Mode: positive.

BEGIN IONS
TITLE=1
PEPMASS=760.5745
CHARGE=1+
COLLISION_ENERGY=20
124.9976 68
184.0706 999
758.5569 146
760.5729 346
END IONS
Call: Likely formula C42H82NO8P ([M+H]+, ion C42H83NO8P+). A better scan would help confirm this. (p = 0.87). RT 724 s.
Peak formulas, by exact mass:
- 124.9976 C2H6O4P+
- 184.0706 C5H15NO4P+
- 760.5729 C42H83NO8P+ (precursor)

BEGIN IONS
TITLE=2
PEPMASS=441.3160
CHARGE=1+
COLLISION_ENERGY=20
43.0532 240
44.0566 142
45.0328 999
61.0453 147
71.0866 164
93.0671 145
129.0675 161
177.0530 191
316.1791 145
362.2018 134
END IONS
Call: Low-mass fragments fit 71.0866 C5H11+, 45.0328 C2H5O+, 43.0532 C3H7+. Formula: undetermined. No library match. RT 724 s.

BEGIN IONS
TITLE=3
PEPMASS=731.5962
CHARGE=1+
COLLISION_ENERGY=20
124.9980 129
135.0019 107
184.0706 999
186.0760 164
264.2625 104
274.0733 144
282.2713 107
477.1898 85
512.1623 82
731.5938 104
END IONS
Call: Tentative composition C41H84N2O6P+. (p = 0.75). RT 724 s.
Peak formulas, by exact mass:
- 184.0706 C5H15NO4P+
- 731.5938 C41H84N2O6P+ (precursor)

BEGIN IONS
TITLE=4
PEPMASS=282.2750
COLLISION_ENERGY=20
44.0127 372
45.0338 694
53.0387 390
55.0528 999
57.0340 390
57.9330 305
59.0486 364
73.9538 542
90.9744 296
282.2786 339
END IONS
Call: Tentative composition C18H36NO+. Possibly formed in the source. (p = 0.63). RT 724 s.
Peak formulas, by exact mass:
- 44.0127 CH2NO+
- 45.0338 C2H5O+
- 53.0387 C4H5+
- 55.0528 C4H7+
- 57.0340 C3H5O+
- 59.0486 C3H7O+
- 282.2786 C18H36NO+ (precursor)

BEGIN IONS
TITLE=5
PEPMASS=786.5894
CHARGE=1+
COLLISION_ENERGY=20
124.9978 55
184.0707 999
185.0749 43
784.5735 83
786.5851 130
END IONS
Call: Tentative composition C44H85NO8P+. Class: Glycerophospholipids. A better scan would help confirm this. (p = 0.89). RT 724 s.
Peak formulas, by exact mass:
- 124.9978 C2H6O4P+
- 184.0707 C5H15NO4P+

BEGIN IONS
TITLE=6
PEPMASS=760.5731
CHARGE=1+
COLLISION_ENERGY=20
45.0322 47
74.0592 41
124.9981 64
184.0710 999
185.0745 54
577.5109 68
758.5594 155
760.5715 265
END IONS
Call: Likely formula C42H82NO8P ([M+H]+, ion C42H83NO8P+). A better scan would help confirm this. (p = 0.79). RT 724 s.
Peak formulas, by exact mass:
- 45.0322 C2H5O+
- 74.0592 C3H8NO+
- 124.9981 C2H6O4P+
- 184.0710 C5H15NO4P+

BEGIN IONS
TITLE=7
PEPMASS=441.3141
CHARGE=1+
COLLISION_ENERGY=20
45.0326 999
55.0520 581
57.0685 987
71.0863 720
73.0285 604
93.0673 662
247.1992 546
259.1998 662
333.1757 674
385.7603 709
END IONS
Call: Low-mass fragments fit 73.0285 C3H5O2+, 71.0863 C5H11+, 57.0685 C4H9+, 45.0326 C2H5O+. Formula: undetermined. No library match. RT 725 s.

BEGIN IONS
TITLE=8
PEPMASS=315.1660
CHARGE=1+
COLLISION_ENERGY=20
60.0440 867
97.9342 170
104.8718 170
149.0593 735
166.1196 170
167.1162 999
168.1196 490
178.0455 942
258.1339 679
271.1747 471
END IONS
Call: Precursor loses CO2 to 271.1747. Low-mass fragments fit 60.0440 C2H6NO+. Formula: undetermined. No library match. RT 725 s.

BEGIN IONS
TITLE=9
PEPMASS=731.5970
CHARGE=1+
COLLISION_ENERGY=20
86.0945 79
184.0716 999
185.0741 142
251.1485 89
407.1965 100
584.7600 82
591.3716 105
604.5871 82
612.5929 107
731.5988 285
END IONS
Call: Tentative composition C41H84N2O6P+. (p = 0.87). RT 725 s.
Peak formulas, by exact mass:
- 86.0945 C5H12N+
- 184.0716 C5H15NO4P+
- 731.5988 C41H84N2O6P+ (precursor)

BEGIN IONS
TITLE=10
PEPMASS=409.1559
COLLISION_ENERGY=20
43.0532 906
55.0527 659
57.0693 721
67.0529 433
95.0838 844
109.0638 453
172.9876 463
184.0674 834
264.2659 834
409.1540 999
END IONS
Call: Low-mass fragments fit 57.0693 C4H9+, 55.0527 C4H7+, 43.0532 C3H7+. Formula: undetermined. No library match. RT 725 s.

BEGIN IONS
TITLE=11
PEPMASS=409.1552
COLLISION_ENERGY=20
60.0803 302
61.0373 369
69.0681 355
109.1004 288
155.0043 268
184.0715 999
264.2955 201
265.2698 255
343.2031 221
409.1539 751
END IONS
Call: Low-mass fragments fit 69.0681 C5H9+, 60.0803 C3H10N+. Formula: undetermined. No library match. RT 726 s.

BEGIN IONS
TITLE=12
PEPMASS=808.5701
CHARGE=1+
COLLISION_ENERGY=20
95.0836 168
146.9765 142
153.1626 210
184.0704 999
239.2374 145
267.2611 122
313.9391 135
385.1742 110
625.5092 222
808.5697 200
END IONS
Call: Tentative composition C44H84NNaO8P+. This ion alone may not settle the call. (p = 0.85). RT 726 s.
Peak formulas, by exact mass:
- 153.1626 C11H21+
- 239.2374 C16H31O+
- 808.5697 C44H84NNaO8P+ (precursor)

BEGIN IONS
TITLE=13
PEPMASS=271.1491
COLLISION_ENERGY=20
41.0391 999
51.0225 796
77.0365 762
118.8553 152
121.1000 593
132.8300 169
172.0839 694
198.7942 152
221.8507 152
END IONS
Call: Low-mass fragments fit 41.0391 C3H5+. Tentative formulas, best first: C9H23N2O7+ 0.23. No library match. RT 726 s.

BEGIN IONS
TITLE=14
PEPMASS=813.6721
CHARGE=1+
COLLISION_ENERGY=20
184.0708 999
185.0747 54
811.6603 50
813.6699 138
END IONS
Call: Likely the lipid SM 42:2;O2 (C47H93N2O6P, [M+H]+). (p = 0.89). RT 726 s.
Peak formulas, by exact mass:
- 184.0708 C5H15NO4P+

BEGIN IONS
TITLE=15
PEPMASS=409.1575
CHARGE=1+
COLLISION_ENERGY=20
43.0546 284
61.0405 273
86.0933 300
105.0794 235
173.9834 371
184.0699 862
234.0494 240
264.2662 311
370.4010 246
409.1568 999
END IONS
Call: Low-mass fragments fit 43.0546 C3H7+. Formula: undetermined. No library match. RT 726 s.

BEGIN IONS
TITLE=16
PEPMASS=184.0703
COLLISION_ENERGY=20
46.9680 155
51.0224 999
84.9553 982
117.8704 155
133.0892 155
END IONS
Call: Tentative composition C5H15NO4P+. Possibly formed in the source. Much of the strong signal is not assigned to this ion. RT 726 s.

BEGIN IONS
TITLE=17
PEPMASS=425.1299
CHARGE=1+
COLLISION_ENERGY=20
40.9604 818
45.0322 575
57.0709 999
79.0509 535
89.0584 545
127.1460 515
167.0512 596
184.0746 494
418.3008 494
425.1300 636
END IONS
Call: Low-mass fragments fit 127.1460 C9H19+, 89.0584 C4H9O2+, 57.0709 C4H9+, 45.0322 C2H5O+. Commonly read as 89.0584 (polyethylene glycol unit), though other structures fit. Formula: undetermined. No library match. RT 727 s.

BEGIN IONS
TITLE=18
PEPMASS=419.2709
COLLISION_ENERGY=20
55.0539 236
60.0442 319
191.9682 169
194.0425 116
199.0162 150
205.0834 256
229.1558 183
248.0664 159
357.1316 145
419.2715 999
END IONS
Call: Low-mass fragments fit 60.0442 C2H6NO+, 55.0539 C4H7+. Formula: undetermined. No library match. RT 727 s.

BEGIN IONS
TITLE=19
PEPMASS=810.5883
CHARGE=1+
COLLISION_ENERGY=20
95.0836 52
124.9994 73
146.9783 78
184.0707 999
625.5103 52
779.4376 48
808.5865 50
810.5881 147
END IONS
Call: Likely the lipid PC 38:4 (C46H84NO8P, [M+H]+). (p = 0.75). RT 727 s.
Peak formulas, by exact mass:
- 95.0836 C7H11+
- 124.9994 C2H6O4P+
- 184.0707 C5H15NO4P+
- 810.5881 C46H85NO8P+ (precursor)

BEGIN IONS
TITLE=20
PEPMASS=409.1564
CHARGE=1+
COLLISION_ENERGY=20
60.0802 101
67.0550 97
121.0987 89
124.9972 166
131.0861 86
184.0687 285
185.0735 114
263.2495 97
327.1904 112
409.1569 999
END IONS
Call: Tentative composition C22H26NaO6+. A better scan would help confirm this. RT 727 s.

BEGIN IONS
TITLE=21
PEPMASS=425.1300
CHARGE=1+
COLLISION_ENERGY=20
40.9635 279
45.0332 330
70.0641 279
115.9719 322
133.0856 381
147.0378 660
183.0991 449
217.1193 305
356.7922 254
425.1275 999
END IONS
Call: Low-mass fragments fit 70.0641 C4H8N+, 45.0332 C2H5O+. Commonly read as 70.0641 (proline immonium), though other structures fit. Formula: undetermined. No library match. RT 727 s.

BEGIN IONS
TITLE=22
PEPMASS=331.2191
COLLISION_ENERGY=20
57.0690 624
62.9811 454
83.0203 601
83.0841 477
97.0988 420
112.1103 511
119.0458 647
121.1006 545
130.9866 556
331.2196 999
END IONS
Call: Low-mass fragments fit 112.1103 C7H14N+, 97.0988 C7H13+, 83.0841 C6H11+, 57.0690 C4H9+. Formula: undetermined. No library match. RT 728 s.

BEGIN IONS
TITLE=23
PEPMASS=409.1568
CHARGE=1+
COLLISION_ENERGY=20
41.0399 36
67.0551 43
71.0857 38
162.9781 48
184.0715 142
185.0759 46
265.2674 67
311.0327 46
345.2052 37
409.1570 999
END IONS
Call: Low-mass fragments fit 71.0857 C5H11+, 67.0551 C5H7+, 41.0399 C3H5+. Formula: undetermined. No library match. RT 728 s.

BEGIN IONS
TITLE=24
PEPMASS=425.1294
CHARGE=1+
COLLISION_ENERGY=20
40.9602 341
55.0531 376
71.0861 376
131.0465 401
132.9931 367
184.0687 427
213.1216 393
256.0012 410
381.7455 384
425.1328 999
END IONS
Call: Low-mass fragments fit 71.0861 C5H11+, 55.0531 C4H7+. Formula: undetermined. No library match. RT 728 s.

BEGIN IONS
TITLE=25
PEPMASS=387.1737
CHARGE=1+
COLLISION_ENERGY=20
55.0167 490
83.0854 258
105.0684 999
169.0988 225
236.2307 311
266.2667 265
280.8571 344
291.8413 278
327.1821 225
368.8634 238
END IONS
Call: Likely formula C22H26O6 ([M+H]+, ion C22H27O6+). A better scan would help confirm this. (p = 0.86). RT 728 s.
Possible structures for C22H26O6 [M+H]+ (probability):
- Cc1ccc(C2OC3COC(c4ccc(C)cc4)OC3C(C(O)CO)O2)cc1: 0.46
- Cc1ccc(C2OCC(C3OC(c4ccc(C)cc4)OC3C(O)CO)O2)cc1: 0.05
- Cc1ccc(C2OCC(C(O)C(O)C3COC(c4ccc(C)cc4)O3)O2)cc1: 0.03
- something else: 0.46
Peak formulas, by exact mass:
- 55.0167 C3H3O+
- 83.0854 C6H11+
- 105.0684 C8H9+
- 169.0988 C13H13+

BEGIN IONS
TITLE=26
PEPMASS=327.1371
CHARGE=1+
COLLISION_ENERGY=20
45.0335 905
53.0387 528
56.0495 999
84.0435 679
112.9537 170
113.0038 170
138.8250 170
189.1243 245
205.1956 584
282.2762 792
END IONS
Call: Low-mass fragments fit 56.0495 C3H6N+, 45.0335 C2H5O+. Formula: undetermined. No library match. RT 728 s.

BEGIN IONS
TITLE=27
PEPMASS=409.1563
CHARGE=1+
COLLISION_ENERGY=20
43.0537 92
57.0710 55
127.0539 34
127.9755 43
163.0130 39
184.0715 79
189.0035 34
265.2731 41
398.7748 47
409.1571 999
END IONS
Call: Low-mass fragments fit 57.0710 C4H9+, 43.0537 C3H7+. Formula: undetermined. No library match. RT 728 s.

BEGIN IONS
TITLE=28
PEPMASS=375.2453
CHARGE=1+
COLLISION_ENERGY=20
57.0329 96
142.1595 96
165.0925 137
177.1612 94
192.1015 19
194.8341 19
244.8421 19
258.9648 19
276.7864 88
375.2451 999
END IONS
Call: Low-mass fragments fit 142.1595 C9H20N+, 57.0329 C3H5O+. Formula: undetermined. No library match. RT 728 s.

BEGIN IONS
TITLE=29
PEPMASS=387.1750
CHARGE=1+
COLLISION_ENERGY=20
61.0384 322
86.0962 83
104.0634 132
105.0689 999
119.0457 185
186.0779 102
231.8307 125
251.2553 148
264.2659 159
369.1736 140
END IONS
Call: The ion is C22H27O6+. A better scan would help confirm this. Much of the strong signal is not assigned to this ion. RT 729 s.

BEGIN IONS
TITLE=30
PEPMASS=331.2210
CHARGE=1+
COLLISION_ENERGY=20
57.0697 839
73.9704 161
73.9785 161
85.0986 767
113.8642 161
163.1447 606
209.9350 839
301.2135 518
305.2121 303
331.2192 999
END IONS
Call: Precursor loses CH2O to 301.2135. Low-mass fragments fit 57.0697 C4H9+. Formula: undetermined. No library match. RT 729 s.

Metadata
Organism or sample type: Homo sapiens
Mass spectrometer: Bruker TIMS tof MS
Material: urine
Extract: FASP filtrate
Sample: sample source: Urine; factor: Metabolite peak Area; chromatography: Reversed phase; Bruker Intensity Solo 1.8 C18-2 (2.1 × 100 mm 1.8 μm 90 Å)
Title: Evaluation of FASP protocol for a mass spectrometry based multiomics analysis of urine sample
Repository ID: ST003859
